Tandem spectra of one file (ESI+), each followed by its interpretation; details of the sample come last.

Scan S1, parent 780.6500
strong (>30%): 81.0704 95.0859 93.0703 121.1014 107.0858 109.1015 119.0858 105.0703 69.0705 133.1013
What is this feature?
Small ions: 119.0858 C9H11+, 109.1015 C8H13+, 107.0858 C8H11+, 105.0703 C8H9+, 95.0859 C7H11+, 93.0703 C7H9+, 81.0704 C6H9+, 69.0705 C5H9+. No formula scored well. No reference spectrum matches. Observed at 9.0 min.

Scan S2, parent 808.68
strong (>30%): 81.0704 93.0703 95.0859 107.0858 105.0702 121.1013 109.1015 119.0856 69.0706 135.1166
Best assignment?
Small ions: 119.0856 C9H11+, 109.1015 C8H13+, 107.0858 C8H11+, 105.0702 C8H9+, 95.0859 C7H11+, 93.0703 C7H9+, 81.0704 C6H9+, 69.0706 C5H9+. No formula scored well. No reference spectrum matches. Observed at 9.0 min.

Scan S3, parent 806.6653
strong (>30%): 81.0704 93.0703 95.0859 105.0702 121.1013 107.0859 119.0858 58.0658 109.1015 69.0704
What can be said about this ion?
Small ions: 119.0858 C9H11+, 109.1015 C8H13+, 107.0859 C8H11+, 105.0702 C8H9+, 95.0859 C7H11+, 93.0703 C7H9+, 81.0704 C6H9+, 69.0704 C5H9+, 58.0658 C3H8N+. No formula scored well. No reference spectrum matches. Observed at 9.2 min.

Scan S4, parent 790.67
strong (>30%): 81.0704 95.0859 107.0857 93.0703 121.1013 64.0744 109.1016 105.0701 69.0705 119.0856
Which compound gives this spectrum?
Small ions: 119.0856 C9H11+, 109.1016 C8H13+, 107.0857 C8H11+, 105.0701 C8H9+, 95.0859 C7H11+, 93.0703 C7H9+, 81.0704 C6H9+, 69.0705 C5H9+. No formula scored well. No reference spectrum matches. Observed at 9.4 min.

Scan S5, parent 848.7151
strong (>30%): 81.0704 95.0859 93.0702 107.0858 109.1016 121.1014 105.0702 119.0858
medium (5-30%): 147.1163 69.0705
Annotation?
Small ions: 119.0858 C9H11+, 109.1016 C8H13+, 107.0858 C8H11+, 105.0702 C8H9+, 95.0859 C7H11+, 93.0702 C7H9+, 81.0704 C6H9+, 69.0705 C5H9+. No formula scored well. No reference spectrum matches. Observed at 9.6 min.

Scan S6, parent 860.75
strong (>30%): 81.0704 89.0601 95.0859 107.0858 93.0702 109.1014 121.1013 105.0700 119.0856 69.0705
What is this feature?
Small ions: 119.0856 C9H11+, 109.1014 C8H13+, 107.0858 C8H11+, 105.0700 C8H9+, 95.0859 C7H11+, 93.0702 C7H9+, 89.0601 C4H9O2+, 81.0704 C6H9+, 69.0705 C5H9+. No formula scored well. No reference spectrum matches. Observed at 10.3 min.

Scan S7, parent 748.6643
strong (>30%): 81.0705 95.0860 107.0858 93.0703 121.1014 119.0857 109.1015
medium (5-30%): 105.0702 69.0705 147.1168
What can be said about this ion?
Small ions: 147.1168 C11H15+, 119.0857 C9H11+, 109.1015 C8H13+, 107.0858 C8H11+, 105.0702 C8H9+, 95.0860 C7H11+, 93.0703 C7H9+, 81.0705 C6H9+, 69.0705 C5H9+. No formula scored well. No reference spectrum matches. Observed at 10.5 min.

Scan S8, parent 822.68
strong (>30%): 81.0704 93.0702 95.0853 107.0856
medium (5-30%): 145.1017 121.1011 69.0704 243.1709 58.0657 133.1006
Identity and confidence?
Small ions: 145.1017 C11H13+, 107.0856 C8H11+, 95.0853 C7H11+, 93.0702 C7H9+, 81.0704 C6H9+, 69.0704 C5H9+, 58.0657 C3H8N+. No formula scored well. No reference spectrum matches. Observed at 10.7 min.

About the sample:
Source: Euphorbiaceae
Instrument: Q-Exactive Plus
Preparation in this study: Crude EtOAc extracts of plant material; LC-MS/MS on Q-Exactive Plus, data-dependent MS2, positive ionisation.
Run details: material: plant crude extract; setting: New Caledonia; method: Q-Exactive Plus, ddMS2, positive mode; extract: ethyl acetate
Data set: New Caledonian Euphorbiaceae part2
